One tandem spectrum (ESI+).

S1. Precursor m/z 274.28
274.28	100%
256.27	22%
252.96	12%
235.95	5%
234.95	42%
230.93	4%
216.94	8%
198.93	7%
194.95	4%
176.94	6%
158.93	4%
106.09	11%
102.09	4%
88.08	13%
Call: Ion formula C16H36NO2+; adduct and structure open. A better scan would help confirm this. Eluted at 5.3 min.

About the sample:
Mass spectrometer: maXis
Study design: Human fecal metabolomics study related to diabetes, with MZmine processed outputs.
Method: maXis instrument, LC-MS
Run type: blank
Title: SEED Grants B0016 - - Fecal MZmine Outputs ONLY
Repository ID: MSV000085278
